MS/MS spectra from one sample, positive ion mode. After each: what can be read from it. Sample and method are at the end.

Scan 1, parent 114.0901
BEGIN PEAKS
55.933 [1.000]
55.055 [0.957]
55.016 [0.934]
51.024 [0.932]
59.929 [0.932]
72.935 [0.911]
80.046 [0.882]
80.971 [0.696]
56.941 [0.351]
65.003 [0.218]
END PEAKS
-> Ion formula C6H12NO+; adduct and structure open. A better scan would help confirm this. Some main peaks are unassigned, so the spectrum may be mixed. Eluted at 9.8 min.

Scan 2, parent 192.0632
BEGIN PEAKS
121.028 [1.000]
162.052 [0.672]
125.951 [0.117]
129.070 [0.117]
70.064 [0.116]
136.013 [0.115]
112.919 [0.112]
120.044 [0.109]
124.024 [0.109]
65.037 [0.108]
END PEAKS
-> Best ion formula, uncertain: C10H10NO3+. A better scan would help confirm this. Eluted at 9.8 min.

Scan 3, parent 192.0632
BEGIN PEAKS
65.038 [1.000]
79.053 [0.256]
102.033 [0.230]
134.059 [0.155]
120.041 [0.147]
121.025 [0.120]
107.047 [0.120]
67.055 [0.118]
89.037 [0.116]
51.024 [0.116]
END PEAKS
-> Ion C10H10NO3+, likely [M+H]+ of C10H9NO3; structure open. A better scan would help confirm this. Estimated probability 0.77. Eluted at 9.8 min.
Assigned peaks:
134.059 = C8H8NO+ (C2H2O2 lost)
102.033 = C7H4N+ (C3H6O3 lost)
89.037 = C7H5+
79.053 = C6H7+
67.055 = C5H7+
65.038 = C5H5+

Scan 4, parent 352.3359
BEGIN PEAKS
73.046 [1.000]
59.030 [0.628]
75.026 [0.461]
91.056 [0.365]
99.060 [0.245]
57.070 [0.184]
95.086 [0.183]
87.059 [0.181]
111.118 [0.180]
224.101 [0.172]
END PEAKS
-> Low-mass fragments fit 95.086 C7H11+, 57.070 C4H9+. No confident formula. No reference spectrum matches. Eluted at 9.9 min.

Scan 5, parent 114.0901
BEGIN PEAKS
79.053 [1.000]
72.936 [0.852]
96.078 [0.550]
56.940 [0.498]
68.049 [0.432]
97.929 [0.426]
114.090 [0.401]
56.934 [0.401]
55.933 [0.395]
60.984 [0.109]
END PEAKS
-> Ion C6H12NO+, likely [M+H]+ of C6H11NO; structure open. Some main peaks are unassigned, so the spectrum may be mixed. Eluted at 9.9 min.

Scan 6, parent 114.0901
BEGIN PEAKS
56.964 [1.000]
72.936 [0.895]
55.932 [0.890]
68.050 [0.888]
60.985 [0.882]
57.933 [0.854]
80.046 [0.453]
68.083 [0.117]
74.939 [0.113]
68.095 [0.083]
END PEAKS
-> Reads as inorganic or metal-containing ion. Estimated probability 0.80. Eluted at 9.9 min.

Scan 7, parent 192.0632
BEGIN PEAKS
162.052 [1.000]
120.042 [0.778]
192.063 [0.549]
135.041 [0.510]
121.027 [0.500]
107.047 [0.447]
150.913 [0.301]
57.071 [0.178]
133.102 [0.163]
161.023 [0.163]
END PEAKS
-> Best ion formula, uncertain: C10H10NO3+. A better scan would help confirm this. Eluted at 9.9 min.

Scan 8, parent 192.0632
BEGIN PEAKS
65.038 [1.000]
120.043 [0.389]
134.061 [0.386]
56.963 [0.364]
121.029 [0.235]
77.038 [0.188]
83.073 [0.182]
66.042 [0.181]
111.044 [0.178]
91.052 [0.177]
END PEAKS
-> Best ion formula, uncertain: C10H10NO3+. A better scan would help confirm this. Eluted at 9.9 min.

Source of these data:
Source: Brachypodium distachyon and Pseudomonas fluorescens
Mass spectrometer: 6520 Quadrupole Time-of-Flight LC/MS
Preparation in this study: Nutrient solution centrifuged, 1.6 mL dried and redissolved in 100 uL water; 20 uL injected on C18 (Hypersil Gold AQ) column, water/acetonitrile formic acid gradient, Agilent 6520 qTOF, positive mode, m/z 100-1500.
Strain: Bd21 and SBW25
Material: plant growth solution
Project: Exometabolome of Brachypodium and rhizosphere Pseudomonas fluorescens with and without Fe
